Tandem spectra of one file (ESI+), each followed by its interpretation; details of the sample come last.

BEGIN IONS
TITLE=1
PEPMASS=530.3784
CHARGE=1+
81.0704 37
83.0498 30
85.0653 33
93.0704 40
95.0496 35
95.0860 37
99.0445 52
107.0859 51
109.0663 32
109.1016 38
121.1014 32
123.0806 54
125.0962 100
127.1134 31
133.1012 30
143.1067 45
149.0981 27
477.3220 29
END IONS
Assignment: By mass alone: 143.1067 C8H15O2+, 133.1012 C10H13+, 125.0962 C8H13O+, 123.0806 C8H11O+, 121.1014 C9H13+, 109.1016 C8H13+, 107.0859 C8H11+, 99.0445 C5H7O2+, 95.0860 C7H11+, 95.0496 C6H7O+, 93.0704 C7H9+, 85.0653 C5H9O+, 83.0498 C5H7O+, 81.0704 C6H9+. Formula: undetermined. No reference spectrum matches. Retention time: 4.4 min.

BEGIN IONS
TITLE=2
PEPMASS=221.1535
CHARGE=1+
81.0704 13 C6H9+
93.0703 15 C7H9+
95.0496 8 C6H7O+
95.0860 11 C7H11+
105.0702 14 C8H9+
107.0859 21 C8H11+
119.0858 14 C9H11+
133.1012 10 C10H13+ loss of C4H8O2
135.0805 9 C9H11O+ loss of C5H10O
149.0233 100
159.1167 9 C12H15+ loss of C2H6O2
161.1324 49 C12H17+ loss of C2H4O2
162.1358 8
175.1481 9 C13H19+ loss of CH2O2
177.0546 26
185.1325 16 C14H17+ loss of 2 H2O
203.1430 26 C14H19O+ loss of H2O
221.1536 44 precursor
END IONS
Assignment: C14H21O2+; most likely C14H20O2 as [M+H]+. No structure assigned. (p = 0.77). Retention time: 4.4 min.

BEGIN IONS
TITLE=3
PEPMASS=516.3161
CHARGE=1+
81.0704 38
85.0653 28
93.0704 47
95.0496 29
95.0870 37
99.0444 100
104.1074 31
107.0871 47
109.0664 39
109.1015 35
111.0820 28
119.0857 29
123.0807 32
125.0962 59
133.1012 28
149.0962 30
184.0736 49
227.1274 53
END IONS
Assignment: Ranked ion formulas (unconfirmed): C26H46NO9+ (80% of fragment height). If C26H46NO9+: fragment formulas: 227.1274 C12H19O4+, 149.0962 C10H13O+, 133.1012 C10H13+, 125.0962 C8H13O+, 123.0807 C8H11O+, 119.0857 C9H11+, 109.1015 C8H13+, 104.1074 C5H14NO+, 99.0444 C5H7O2+, 95.0496 C6H7O+, 93.0704 C7H9+, 85.0653 C5H9O+, 81.0704 C6H9+. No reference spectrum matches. Retention time: 4.4 min.

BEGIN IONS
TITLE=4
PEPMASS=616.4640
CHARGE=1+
89.0602 6 C4H9O2+
99.0808 5 C6H11O+
107.0859 5 C8H11+
115.0756 11 C6H11O2+
117.0913 100 C6H13O2+
118.0960 7
125.0962 9 C8H13O+
175.1329 39 C9H19O3+
176.1362 4
189.1121 5 C9H17O4+
227.1273 10 C12H19O4+
233.1746 14 C12H25O4+
447.3462 6
END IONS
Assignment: Tentatively PPG (10), CC(O)COC(C)COC(C)COC(C)COC(C)COC(C)COC(C)COC(C)COC(C)COC(C)CO (C30H62O11, [M+NH4]+). (p = 0.67). Retention time: 4.5 min.
Chance of each structure for C30H62O11 [M+NH4]+: PPG (10), CC(O)COC(C)COC(C)COC(C)COC(C)COC(C)COC(C)COC(C)COC(C)COC(C)CO 67%; CC(O)COC(C)COC(C)COC(C)COC(C)COCC(C)OCC(C)OCC(C)OCC(C)OCC(C)O 7%; something else 26%

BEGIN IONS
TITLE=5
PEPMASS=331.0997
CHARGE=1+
79.0548 22 C6H7+
95.0496 5 C6H7O+
103.0546 13 C8H7+
105.0702 28 C8H9+
115.0544 5 C9H7+
133.0648 18 C9H9O+
149.0597 57 C9H9O2+
150.0628 6
151.0753 26 C9H11O2+
156.9953 12 C6H5O3S+
161.0708 100
162.0744 11
197.0266 90 C9H9O3S+
198.0297 11
303.0680 7 C16H15O4S+ loss of C2H4
331.0994 90 precursor
END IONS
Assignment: The ion is C18H19O4S+. (p = 0.99). Retention time: 4.5 min.

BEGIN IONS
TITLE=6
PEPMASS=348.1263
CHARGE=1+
79.0548 6 C6H7+
105.0702 8 C8H9+
133.0647 8 C9H9O+
149.0596 22 C9H9O2+
151.0753 9 C9H11O2+
156.9953 6 C6H5O3S+
161.0707 37
197.0266 45 C9H9O3S+
198.0297 6
331.0995 100 C18H19O4S+ loss of NH3
332.1027 27
333.0981 6
END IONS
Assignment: Likely 4,4'-Sulfonylbis[2-(prop-2-en-1-yl)phenol], C=CCc1cc(S(=O)(=O)c2ccc(O)c(CC=C)c2)ccc1O or a close isomer (C18H18O4S, [M+NH4]+). (p = 0.78). Retention time: 4.5 min.
Chance of each structure for C18H18O4S [M+NH4]+: 4,4'-Sulfonylbis[2-(prop-2-en-1-yl)phenol], C=CCc1cc(S(=O)(=O)c2ccc(O)c(CC=C)c2)ccc1O 45%; 1-prop-2-enoxy-4-(4-prop-2-enoxyphenyl)sulfonylbenzene, C=CCOc1ccc(S(=O)(=O)c2ccc(OCC=C)cc2)cc1 12%; something else 43%

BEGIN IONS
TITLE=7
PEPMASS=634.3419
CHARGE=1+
83.0861 13 C6H11+
95.0859 12 C7H11+
97.1016 24 C7H13+
107.0859 15 C8H11+
111.0807 12 C7H11O+
125.0963 49 C8H13O+
139.0753 37 C8H11O2+
167.0701 22 C9H11O3+
171.1019 13 C9H15O3+
189.1121 44 C9H17O4+
213.1122 17 C11H17O4+
227.1276 100 C12H19O4+
245.1382 20 C12H21O5+
397.2221 14 C21H33O7+
411.1995 20 C21H31O8+
415.2328 28 C21H35O8+
431.2274 16 C21H35O9+
581.3082 12
END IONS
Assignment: Best ion formula, uncertain: C30H52NO13+. (p = 0.69). Retention time: 4.5 min.

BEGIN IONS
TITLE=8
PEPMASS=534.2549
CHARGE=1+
83.0497 5 C5H7O+
83.0861 4 C6H11+
101.0601 4 C5H9O2+
104.1073 9
107.0859 4 C8H11+
111.0443 11 C6H7O2+
125.0962 8 C8H13O+
155.0702 36 C8H11O3+
173.0809 100 C8H13O4+
174.0842 9
184.0733 27 C9H12O4+•
189.1122 4 C9H17O4+
227.1272 5 C12H19O4+
345.1547 5 C16H25O8+
517.2277 28 C24H37O12+ loss of NH3
518.2322 10
END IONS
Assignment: C24H40NO12+; most likely C24H36O12 as [M+NH4]+. No structure assigned. (p = 0.88). Retention time: 4.6 min.
Chance of each structure for C24H36O12 [M+NH4]+: O=C1CCCCC(=O)OCCOC(=O)CCCCC(=O)OCCOC(=O)CCCCC(=O)OCCO1 (in silico) 22%; something else 78%

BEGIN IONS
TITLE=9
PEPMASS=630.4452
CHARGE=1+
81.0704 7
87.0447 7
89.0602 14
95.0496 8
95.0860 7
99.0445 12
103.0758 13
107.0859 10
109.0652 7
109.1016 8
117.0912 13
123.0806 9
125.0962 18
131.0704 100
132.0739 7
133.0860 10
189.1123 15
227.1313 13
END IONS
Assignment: By mass alone: 133.0860 C6H13O3+, 131.0704 C6H11O3+, 125.0962 C8H13O+, 123.0806 C8H11O+, 117.0912 C6H13O2+, 109.1016 C8H13+, 109.0652 C7H9O+, 107.0859 C8H11+, 103.0758 C5H11O2+, 99.0445 C5H7O2+, 95.0860 C7H11+, 95.0496 C6H7O+, 89.0602 C4H9O2+, 87.0447 C4H7O2+, 81.0704 C6H9+. Formula: undetermined. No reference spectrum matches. Retention time: 4.6 min.

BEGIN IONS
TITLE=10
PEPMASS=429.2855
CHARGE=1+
81.0705 5 C6H9+
83.0860 4 C6H11+
85.0653 5 C5H9O+
93.0703 7 C7H9+
95.0859 5 C7H11+
97.1016 6 C7H13+
99.0445 9 C5H7O2+
107.0859 8 C8H11+
109.1015 5 C8H13+
121.1013 4 C9H13+
125.0962 12 C8H13O+
133.0648 19 C9H9O+
133.1013 5 C10H13+
193.1220 4 C12H17O2+
211.1323 5 C12H19O3+
223.1324 4 C13H19O3+
387.2350 8
429.2827 100 precursor
END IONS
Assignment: Best ion formula, uncertain: C23H41O7+. May be an in-source fragment. (p = 0.56). Retention time: 4.6 min.

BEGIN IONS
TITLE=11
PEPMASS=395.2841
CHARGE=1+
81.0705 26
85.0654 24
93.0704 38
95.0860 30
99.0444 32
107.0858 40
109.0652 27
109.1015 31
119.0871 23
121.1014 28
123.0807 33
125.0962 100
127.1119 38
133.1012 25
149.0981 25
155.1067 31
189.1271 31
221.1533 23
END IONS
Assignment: By mass alone: 133.1012 C10H13+, 127.1119 C8H15O+, 125.0962 C8H13O+, 123.0807 C8H11O+, 121.1014 C9H13+, 109.1015 C8H13+, 109.0652 C7H9O+, 107.0858 C8H11+, 99.0444 C5H7O2+, 95.0860 C7H11+, 93.0704 C7H9+, 85.0654 C5H9O+, 81.0705 C6H9+. Formula: undetermined. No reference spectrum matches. Retention time: 4.6 min.

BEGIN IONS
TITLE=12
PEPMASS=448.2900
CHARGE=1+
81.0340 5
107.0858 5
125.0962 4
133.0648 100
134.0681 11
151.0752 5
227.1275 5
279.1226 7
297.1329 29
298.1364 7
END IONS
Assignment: Ranked ion formulas (unconfirmed): C22H42NO8+ (74% of fragment height). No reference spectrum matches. Retention time: 4.6 min.

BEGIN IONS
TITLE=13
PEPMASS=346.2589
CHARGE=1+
81.0705 19 C6H9+
83.0861 9 C6H11+
91.0547 17 C7H7+
93.0704 17 C7H9+
95.0860 28 C7H11+
107.0858 15 C8H11+
109.1015 19 C8H13+
119.0857 15 C9H11+
121.1013 14 C9H13+
125.0963 11 C8H13O+
133.1011 13 C10H13+
139.1118 15 C9H15O+
226.2163 28 C14H28NO+
227.2003 100 C14H27O2+
228.2038 19
265.2158 16 C17H29O2+ loss of CH7NO3
293.2104 18 C18H29O3+ loss of 2 H2O + NH3
311.2212 14 C18H31O4+ loss of H2O + NH3
END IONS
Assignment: Best ion formula, uncertain: C18H36NO5+. (p = 0.61). Retention time: 4.6 min.

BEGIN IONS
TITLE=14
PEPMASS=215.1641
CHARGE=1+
81.0704 39 C6H9+
83.0861 23 C6H11+
93.0703 15 C7H9+
95.0860 14 C7H11+
97.1015 9 C7H13+
105.0702 6 C8H9+
107.0858 9 C8H11+
109.1028 9
111.0808 7 C7H11O+
123.1170 100 C9H15+ loss of C3H8O3
124.1218 8
125.0978 5
133.1012 38 C10H13+ loss of C2H10O3
141.1274 6 C9H17O+ loss of C3H6O2
151.1117 11 C10H15O+ loss of C2H8O2
169.1222 8 C10H17O2+ loss of C2H6O
187.1328 57 C10H19O3+ loss of C2H4
188.1390 6
END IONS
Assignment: [M+H]+ of C12H22O3; a weak lead is ethyl 9-oxodecanoate, CCOC(=O)CCCCCCCC(C)=O or something close to it. Class: Fatty Acyls. (p = 0.51). Retention time: 4.7 min.
Chance of each structure for C12H22O3 [M+H]+: ethyl 9-oxodecanoate, CCOC(=O)CCCCCCCC(C)=O 43%; something else 57%

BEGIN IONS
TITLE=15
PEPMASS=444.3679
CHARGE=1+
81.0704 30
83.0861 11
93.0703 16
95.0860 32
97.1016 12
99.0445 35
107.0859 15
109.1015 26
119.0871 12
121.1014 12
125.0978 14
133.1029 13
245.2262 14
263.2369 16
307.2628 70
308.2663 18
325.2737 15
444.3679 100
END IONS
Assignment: By mass alone: 121.1014 C9H13+, 109.1015 C8H13+, 107.0859 C8H11+, 99.0445 C5H7O2+, 97.1016 C7H13+, 95.0860 C7H11+, 93.0703 C7H9+, 83.0861 C6H11+, 81.0704 C6H9+. Ranked ion formulas (unconfirmed): C25H50NO5+ (63% of fragment height). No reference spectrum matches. Retention time: 4.8 min.

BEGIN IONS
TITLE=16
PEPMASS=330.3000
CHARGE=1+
79.0548 18 C6H7+
81.0705 54 C6H9+
83.0861 25 C6H11+
93.0703 32 C7H9+
95.0860 45 C7H11+
107.0871 25
109.1015 50 C8H13+
121.1014 24 C9H13+
123.1170 17 C9H15+
125.0962 23 C8H13O+
135.1169 25 C10H15+
155.1066 23 C9H15O2+
173.1173 31 C9H17O3+
264.2684 19 C18H34N+ loss of CH6O3
277.2160 31
294.2789 100 C19H36NO+ loss of 2 H2O
295.2267 20
295.2817 24
END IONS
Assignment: Best ion formula, uncertain: C19H40NO3+. (p = 0.77). Retention time: 4.8 min.

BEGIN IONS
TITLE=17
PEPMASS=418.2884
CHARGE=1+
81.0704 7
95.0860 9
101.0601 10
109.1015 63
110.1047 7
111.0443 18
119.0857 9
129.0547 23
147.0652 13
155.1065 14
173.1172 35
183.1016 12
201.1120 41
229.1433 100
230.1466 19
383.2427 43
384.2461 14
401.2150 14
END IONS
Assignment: By mass alone: 129.0547 C6H9O3+, 119.0857 C9H11+, 111.0443 C6H7O2+, 109.1015 C8H13+, 101.0601 C5H9O2+, 95.0860 C7H11+, 81.0704 C6H9+. Formula: undetermined. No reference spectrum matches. Retention time: 4.8 min.

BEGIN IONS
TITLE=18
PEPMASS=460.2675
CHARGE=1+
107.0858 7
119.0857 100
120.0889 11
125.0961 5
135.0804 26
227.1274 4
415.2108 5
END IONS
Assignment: By mass alone: 125.0961 C8H13O+, 119.0857 C9H11+, 107.0858 C8H11+. Formula: undetermined. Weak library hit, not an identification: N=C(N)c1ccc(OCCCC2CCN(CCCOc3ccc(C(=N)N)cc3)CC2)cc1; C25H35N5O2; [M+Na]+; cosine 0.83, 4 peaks. Retention time: 4.9 min.

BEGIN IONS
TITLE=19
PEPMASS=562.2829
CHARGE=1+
83.0497 6 C5H7O+
95.0859 9 C7H11+
97.1016 6 C7H13+
101.0601 8 C5H9O2+
111.0443 18 C6H7O2+
125.0962 11 C8H13O+
129.0547 11 C6H9O3+
155.0702 43 C8H11O3+
173.0808 100 C8H13O4+
174.0842 9
189.1120 9 C9H17O4+
201.1120 8 C10H17O4+
217.1070 6 C10H17O5+
227.1276 14 C12H19O4+
245.1375 6 C12H21O5+
345.1543 18 C16H25O8+
545.2589 38 C26H41O12+ loss of NH3
546.2616 13
END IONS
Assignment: C26H44NO12+; most likely C26H40O12 as [M+NH4]+. No structure assigned. (p = 0.77). Retention time: 4.9 min.

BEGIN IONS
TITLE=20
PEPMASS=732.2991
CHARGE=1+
117.0338 5 C8H5O+
117.0912 8 C6H13O2+
137.0598 11 C8H9O2+
145.0284 31 C9H5O2+
177.0546 100 C10H9O3+
178.0580 12
END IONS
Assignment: Tentatively COc1cc(C=CC(=O)OCC(Cc2ccc(O)c(OC)c2)C(COC(=O)C=Cc2ccc(O)c(OC)c2)Cc2ccc(O)c(OC)c2)ccc1O (C40H42O12, [M+NH4]+). Class: Dibenzylbutane lignans. (p = 0.62). Retention time: 4.9 min.
Chance of each structure for C40H42O12 [M+NH4]+: COc1cc(C=CC(=O)OCC(Cc2ccc(O)c(OC)c2)C(COC(=O)C=Cc2ccc(O)c(OC)c2)Cc2ccc(O)c(OC)c2)ccc1O 62%; COc1ccc(C=CC(=O)OCC(Cc2ccc(O)c(OC)c2)C(COC(=O)C=Cc2ccc(O)c(OC)c2)Cc2ccc(O)c(OC)c2)cc1O 7%; something else 31%

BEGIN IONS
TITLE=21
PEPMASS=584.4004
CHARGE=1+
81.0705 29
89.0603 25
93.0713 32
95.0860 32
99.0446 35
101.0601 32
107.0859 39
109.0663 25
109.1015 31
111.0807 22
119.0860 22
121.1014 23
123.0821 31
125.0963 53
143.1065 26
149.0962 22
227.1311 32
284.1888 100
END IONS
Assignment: By mass alone: 149.0962 C10H13O+, 125.0963 C8H13O+, 121.1014 C9H13+, 119.0860 C9H11+, 111.0807 C7H11O+, 109.1015 C8H13+, 107.0859 C8H11+, 101.0601 C5H9O2+, 99.0446 C5H7O2+, 95.0860 C7H11+, 89.0603 C4H9O2+, 81.0705 C6H9+. Formula: undetermined. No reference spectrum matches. Retention time: 5.0 min.

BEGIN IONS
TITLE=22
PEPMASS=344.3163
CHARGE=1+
81.0705 38 C6H9+
83.0861 23 C6H11+
93.0703 25 C7H9+
95.0860 56 C7H11+
97.1016 23 C7H13+
107.0858 20 C8H11+
109.1015 35 C8H13+
121.1014 22 C9H13+
125.0963 24 C8H13O+
172.9426 22
190.9531 22
226.2164 50 C14H28NO+
240.2320 100 C15H30NO+
241.2353 68
278.2837 18 C19H36N+ loss of CH6O3
308.2944 94 C20H38NO+ loss of 2 H2O
309.2979 29
341.1299 23
END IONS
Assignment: C20H42NO3+; most likely C20H41NO3 as [M+H]+. No structure assigned. (p = 0.84). Retention time: 5.0 min.

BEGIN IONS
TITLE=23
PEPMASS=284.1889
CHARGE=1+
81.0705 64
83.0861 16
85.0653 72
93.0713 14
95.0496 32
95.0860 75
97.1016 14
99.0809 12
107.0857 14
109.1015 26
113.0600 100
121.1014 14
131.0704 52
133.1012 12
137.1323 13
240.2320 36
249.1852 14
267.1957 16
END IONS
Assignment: By mass alone: 137.1323 C10H17+, 133.1012 C10H13+, 121.1014 C9H13+, 109.1015 C8H13+, 107.0857 C8H11+, 97.1016 C7H13+, 95.0860 C7H11+, 83.0861 C6H11+, 81.0705 C6H9+. Formula: undetermined. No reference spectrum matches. Retention time: 5.0 min.

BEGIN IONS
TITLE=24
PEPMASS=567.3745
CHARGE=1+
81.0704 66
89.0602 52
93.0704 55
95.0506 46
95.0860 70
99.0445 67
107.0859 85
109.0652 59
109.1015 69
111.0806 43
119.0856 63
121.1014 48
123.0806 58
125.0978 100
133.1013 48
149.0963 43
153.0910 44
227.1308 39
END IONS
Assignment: By mass alone: 149.0963 C10H13O+, 133.1013 C10H13+, 123.0806 C8H11O+, 121.1014 C9H13+, 119.0856 C9H11+, 111.0806 C7H11O+, 109.1015 C8H13+, 109.0652 C7H9O+, 107.0859 C8H11+, 99.0445 C5H7O2+, 95.0860 C7H11+, 93.0704 C7H9+, 89.0602 C4H9O2+, 81.0704 C6H9+. Formula: undetermined. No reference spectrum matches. Retention time: 5.0 min.

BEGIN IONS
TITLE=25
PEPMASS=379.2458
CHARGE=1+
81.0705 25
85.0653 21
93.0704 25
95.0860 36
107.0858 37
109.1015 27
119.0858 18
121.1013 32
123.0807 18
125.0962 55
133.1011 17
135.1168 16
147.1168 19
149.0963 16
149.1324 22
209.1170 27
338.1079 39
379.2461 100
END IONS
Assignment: By mass alone: 149.1324 C11H17+, 149.0963 C10H13O+, 147.1168 C11H15+, 135.1168 C10H15+, 133.1011 C10H13+, 125.0962 C8H13O+, 123.0807 C8H11O+, 121.1013 C9H13+, 119.0858 C9H11+, 109.1015 C8H13+, 107.0858 C8H11+, 95.0860 C7H11+, 93.0704 C7H9+, 85.0653 C5H9O+, 81.0705 C6H9+. Formula: undetermined. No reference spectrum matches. Retention time: 5.0 min.

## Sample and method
Organism: Homo sapiens
Mass spectrometer: Q Exactive
Preparation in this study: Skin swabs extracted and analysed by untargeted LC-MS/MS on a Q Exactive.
Material: skin swab
Title: MS Person Group 2
MassIVE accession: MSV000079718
